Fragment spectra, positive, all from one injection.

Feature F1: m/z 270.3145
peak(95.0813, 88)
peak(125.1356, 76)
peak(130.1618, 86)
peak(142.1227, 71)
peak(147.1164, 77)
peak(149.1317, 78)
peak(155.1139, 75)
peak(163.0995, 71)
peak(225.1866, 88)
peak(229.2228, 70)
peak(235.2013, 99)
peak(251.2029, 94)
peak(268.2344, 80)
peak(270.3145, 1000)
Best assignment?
Ion formula probably C18H40N+. RT = 345 s

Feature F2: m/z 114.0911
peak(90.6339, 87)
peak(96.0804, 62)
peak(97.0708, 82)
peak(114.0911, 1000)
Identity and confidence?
The ion is C6H12NO+. This scan alone may not settle the call. RT = 362 s

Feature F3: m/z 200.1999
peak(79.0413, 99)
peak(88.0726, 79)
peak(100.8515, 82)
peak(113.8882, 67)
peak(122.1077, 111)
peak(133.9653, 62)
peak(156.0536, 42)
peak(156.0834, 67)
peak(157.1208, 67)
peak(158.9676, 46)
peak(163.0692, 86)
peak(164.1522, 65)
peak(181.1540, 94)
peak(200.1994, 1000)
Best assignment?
Ion formula probably C12H26NO+. RT = 346 s

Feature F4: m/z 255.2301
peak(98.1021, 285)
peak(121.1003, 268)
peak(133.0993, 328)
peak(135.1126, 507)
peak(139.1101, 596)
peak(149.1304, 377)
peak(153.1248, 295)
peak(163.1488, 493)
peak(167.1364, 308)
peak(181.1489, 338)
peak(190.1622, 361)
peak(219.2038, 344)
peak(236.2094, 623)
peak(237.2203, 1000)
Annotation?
The ion is C16H31O2+. Some main peaks are unassigned, so the spectrum may be mixed. RT = 355 s

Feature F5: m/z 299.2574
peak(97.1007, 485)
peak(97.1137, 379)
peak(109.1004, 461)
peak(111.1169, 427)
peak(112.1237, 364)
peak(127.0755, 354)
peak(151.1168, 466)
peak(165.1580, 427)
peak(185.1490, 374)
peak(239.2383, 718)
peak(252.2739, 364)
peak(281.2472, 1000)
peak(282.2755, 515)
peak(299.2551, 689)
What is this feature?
The ion is C18H35O3+. Some main peaks are unassigned, so the spectrum may be mixed. RT = 345 s

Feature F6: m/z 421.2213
peak(94.9863, 41)
peak(115.1091, 39)
peak(156.1330, 36)
peak(171.1217, 37)
peak(187.9782, 43)
peak(276.3362, 41)
peak(337.2935, 38)
peak(341.2663, 1000) "C18H38NaO4+ (SO3 lost)"
peak(342.2657, 308)
peak(343.2758, 44)
peak(381.1611, 46)
peak(398.1532, 46)
peak(403.3330, 45)
peak(421.2192, 170) "precursor"
Annotation?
Ion formula probably C18H38NaO7S+. Class: Organic sulfuric acids and derivatives. RT = 359 s.
Structure candidates for C18H38O7S [M+Na]+, most likely first: 2-[2-(2-dodecoxyethoxy)ethoxy]ethyl hydrogen sulfate, CCCCCCCCCCCCOCCOCCOCCOS(=O)(=O)O (0.38) | none of these (0.62)

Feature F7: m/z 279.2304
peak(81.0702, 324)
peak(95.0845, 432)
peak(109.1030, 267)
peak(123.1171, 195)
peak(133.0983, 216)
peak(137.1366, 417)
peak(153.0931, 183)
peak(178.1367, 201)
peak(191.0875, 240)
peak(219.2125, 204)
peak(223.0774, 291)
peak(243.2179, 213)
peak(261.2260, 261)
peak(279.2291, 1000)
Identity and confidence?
The ion is C18H31O2+. Some main peaks are unassigned, so the spectrum may be mixed. RT = 362 s

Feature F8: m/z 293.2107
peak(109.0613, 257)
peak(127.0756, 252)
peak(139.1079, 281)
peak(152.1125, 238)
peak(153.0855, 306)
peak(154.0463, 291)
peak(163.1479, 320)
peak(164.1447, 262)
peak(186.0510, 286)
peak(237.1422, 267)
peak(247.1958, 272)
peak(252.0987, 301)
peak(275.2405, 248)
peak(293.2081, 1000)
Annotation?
Ion formula probably C18H29O3+. This scan alone may not settle the call. Some main peaks are unassigned, so the spectrum may be mixed. RT = 349 s

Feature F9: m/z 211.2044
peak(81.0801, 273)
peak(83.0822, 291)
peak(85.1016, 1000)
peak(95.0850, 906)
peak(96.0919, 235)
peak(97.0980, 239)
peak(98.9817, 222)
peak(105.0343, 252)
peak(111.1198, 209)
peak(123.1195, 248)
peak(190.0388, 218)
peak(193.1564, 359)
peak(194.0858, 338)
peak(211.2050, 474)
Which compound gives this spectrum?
Ion formula probably C14H27O+. RT = 359 s

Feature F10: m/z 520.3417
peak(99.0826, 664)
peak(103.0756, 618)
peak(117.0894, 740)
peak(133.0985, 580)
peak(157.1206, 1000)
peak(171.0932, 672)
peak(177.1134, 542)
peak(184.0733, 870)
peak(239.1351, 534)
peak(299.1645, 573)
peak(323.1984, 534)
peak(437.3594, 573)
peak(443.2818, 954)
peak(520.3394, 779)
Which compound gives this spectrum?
Ion formula probably C26H51NO7P+. This scan alone may not settle the call. RT = 353 s

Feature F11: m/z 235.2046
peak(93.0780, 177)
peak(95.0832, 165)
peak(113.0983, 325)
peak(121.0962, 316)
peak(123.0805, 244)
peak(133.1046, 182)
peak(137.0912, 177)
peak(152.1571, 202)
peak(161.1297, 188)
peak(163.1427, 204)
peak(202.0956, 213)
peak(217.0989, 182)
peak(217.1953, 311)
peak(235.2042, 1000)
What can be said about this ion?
The ion is C16H27O+. Some main peaks are unassigned, so the spectrum may be mixed. RT = 358 s

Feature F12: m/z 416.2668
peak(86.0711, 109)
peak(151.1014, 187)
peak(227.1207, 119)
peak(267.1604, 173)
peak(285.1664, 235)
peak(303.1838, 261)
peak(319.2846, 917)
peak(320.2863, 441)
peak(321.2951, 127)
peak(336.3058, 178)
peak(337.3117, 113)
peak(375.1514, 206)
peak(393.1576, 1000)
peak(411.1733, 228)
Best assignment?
Ion formula probably C18H42NO7S+. This scan alone may not settle the call. Some main peaks are unassigned, so the spectrum may be mixed. RT = 360 s

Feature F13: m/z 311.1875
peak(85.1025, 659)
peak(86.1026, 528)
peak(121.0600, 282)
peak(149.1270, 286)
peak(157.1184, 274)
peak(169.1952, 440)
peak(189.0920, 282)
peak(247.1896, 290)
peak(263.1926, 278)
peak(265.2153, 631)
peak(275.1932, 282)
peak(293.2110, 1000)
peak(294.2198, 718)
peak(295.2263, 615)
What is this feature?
Fragments with one fitting formula: 169.1952 C12H25+. RT = 348 s

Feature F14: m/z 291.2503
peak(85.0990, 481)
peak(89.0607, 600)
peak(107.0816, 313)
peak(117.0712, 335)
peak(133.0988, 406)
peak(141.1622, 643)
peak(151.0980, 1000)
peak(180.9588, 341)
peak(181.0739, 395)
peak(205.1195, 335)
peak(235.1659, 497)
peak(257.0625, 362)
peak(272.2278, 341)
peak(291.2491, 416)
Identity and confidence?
Ion formula probably C16H35O4+. This scan alone may not settle the call. Some main peaks are unassigned, so the spectrum may be mixed. RT = 363 s

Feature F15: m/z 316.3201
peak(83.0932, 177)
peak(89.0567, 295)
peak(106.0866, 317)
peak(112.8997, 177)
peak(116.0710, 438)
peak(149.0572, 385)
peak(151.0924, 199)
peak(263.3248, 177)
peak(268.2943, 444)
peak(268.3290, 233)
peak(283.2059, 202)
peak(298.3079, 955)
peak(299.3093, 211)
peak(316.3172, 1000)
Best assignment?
Fragments with one fitting formula: 116.0710 C5H10NO2+, 106.0866 C4H12NO2+. RT = 364 s

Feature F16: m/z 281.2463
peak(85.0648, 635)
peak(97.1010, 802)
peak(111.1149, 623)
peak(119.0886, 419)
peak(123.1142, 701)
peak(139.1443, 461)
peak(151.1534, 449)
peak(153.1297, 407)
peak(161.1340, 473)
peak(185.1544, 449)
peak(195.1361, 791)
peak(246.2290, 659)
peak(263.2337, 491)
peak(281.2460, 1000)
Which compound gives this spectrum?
The ion is C18H33O2+. Some main peaks are unassigned, so the spectrum may be mixed. RT = 346 s

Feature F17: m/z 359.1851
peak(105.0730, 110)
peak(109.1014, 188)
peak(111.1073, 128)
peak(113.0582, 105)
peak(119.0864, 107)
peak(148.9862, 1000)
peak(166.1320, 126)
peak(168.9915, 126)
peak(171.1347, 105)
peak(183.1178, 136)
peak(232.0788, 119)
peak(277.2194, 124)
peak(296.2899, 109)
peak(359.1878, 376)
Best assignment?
Fragments with one fitting formula: 109.1014 C8H13+. RT = 358 s

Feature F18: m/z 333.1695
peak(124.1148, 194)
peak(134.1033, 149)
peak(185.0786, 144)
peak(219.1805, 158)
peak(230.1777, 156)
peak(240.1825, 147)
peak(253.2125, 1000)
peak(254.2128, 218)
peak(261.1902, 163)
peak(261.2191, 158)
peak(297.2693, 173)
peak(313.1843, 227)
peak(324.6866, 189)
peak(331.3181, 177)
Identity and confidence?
Mass differences fit SO3 to 253.2125. RT = 344 s

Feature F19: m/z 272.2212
peak(90.0555, 1000) "C3H8NO2+"
peak(91.0571, 122)
peak(95.0853, 78) "C7H11+"
peak(99.0905, 47)
peak(103.0836, 59)
peak(104.0608, 47)
peak(113.0556, 40)
peak(135.1159, 52) "C10H15+"
peak(183.1736, 96) "C12H23O+ (C3H7NO2 lost)"
peak(184.1732, 42)
peak(203.1682, 41)
peak(227.2138, 40)
peak(256.1707, 40)
peak(272.2214, 536) "precursor"
Best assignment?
Likely formula C15H29NO3 ([M+H]+, ion C15H30NO3+). Class: Carboxylic acids and derivatives. RT = 356 s.
Structure candidates for C15H29NO3 [M+H]+, most likely first: 2-(dodecanoylamino)propanoic acid, CCCCCCCCCCCC(=O)NC(C)C(=O)O (0.09) | N-Dodecanoyl-N-methylglycine, CCCCCCCCCCCC(=O)N(C)CC(=O)O (0.04) | none of these (0.87)

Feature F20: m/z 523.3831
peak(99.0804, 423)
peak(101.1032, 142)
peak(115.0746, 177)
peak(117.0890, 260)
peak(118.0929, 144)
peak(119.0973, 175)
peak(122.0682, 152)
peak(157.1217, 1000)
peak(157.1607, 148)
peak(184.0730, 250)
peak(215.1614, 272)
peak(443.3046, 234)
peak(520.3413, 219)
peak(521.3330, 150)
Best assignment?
Ion formula probably C27H55O9+. Some main peaks are unassigned, so the spectrum may be mixed. RT = 352 s

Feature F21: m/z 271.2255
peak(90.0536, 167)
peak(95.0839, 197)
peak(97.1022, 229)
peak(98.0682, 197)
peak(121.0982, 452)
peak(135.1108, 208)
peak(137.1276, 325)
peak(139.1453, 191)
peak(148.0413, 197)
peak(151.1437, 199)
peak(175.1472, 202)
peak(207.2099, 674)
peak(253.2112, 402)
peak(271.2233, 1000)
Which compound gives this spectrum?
Mass differences fit CH2O2 + H2O to 207.2099. RT = 365 s

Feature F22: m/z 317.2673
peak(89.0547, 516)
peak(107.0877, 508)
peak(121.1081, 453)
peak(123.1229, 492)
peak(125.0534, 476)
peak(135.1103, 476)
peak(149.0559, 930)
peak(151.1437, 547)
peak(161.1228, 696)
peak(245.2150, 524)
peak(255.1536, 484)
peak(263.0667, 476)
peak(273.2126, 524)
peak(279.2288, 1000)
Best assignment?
Ion formula probably C18H37O4+. Some main peaks are unassigned, so the spectrum may be mixed. RT = 341 s

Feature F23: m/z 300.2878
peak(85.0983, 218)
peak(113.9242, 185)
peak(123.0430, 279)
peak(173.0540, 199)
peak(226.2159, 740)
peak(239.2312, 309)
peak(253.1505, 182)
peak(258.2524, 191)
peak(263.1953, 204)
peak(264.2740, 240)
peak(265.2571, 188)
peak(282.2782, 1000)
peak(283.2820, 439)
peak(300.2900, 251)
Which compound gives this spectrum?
The ion is C18H38NO2+. Some main peaks are unassigned, so the spectrum may be mixed. RT = 344 s

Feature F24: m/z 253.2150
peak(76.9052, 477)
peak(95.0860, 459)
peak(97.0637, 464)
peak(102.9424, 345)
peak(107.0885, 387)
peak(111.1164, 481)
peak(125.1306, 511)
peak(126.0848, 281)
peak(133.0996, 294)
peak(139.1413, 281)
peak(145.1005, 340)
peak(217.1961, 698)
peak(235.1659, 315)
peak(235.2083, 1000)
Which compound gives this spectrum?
Fragments with one fitting formula: 111.1164 C8H15+, 95.0860 C7H11+. RT = 347 s

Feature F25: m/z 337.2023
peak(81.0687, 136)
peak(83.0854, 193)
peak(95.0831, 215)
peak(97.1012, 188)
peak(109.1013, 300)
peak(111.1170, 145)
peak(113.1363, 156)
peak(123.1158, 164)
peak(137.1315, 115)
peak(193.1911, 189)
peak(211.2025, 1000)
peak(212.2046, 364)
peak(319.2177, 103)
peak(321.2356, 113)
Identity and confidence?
Fragments with one fitting formula: 137.1315 C10H17+, 123.1158 C9H15+, 111.1170 C8H15+, 109.1013 C8H13+, 97.1012 C7H13+, 83.0854 C6H11+. RT = 359 s

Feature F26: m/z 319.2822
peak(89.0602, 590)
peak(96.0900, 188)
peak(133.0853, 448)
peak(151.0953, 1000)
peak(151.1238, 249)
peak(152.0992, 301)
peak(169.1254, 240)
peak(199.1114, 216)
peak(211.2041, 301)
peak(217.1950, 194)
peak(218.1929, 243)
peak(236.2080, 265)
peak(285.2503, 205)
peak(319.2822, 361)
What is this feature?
Ion formula probably C18H39O4+. Some main peaks are unassigned, so the spectrum may be mixed. RT = 360 s

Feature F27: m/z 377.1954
peak(96.0938, 33)
peak(121.1103, 34)
peak(175.1234, 37)
peak(209.9504, 34)
peak(211.2046, 132) "C14H27O+"
peak(285.1593, 45)
peak(297.0191, 35)
peak(297.2379, 1000) "C16H34NaO3+ (SO3 lost)"
peak(298.2462, 238)
peak(299.2444, 50)
peak(319.2932, 32)
peak(337.2058, 41)
peak(343.2559, 35)
peak(377.1994, 88) "precursor"
Identity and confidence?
Likely formula C16H34O6S ([M+Na]+, ion C16H34NaO6S+). This scan alone may not settle the call. RT = 354 s.
Structure candidates for C16H34O6S [M+Na]+, most likely first: 2-(2-dodecoxyethoxy)ethyl hydrogen sulfate, CCCCCCCCCCCCOCCOCCOS(=O)(=O)O (0.33) | none of these (0.67)

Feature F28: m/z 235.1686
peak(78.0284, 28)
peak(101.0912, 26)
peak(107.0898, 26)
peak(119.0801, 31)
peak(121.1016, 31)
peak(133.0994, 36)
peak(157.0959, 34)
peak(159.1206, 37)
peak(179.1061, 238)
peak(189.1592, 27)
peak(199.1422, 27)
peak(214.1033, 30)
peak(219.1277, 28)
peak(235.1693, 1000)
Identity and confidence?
Likely formula C15H22O2 ([M+H]+, ion C15H23O2+). RT = 363 s

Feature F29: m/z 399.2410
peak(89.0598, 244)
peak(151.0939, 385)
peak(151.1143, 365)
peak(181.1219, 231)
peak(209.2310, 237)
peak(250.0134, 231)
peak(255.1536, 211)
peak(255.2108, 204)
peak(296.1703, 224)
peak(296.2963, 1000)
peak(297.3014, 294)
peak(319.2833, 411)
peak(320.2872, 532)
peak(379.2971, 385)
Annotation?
The ion is C18H39O7S+. This scan alone may not settle the call. Some main peaks are unassigned, so the spectrum may be mixed. RT = 365 s

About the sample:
Species: Homo sapiens
MS platform: maXis
Method: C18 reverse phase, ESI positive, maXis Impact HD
Extract: ethanol-water (1:1)
Material: skin swab, middle finger
Clinical group: healthy
Project: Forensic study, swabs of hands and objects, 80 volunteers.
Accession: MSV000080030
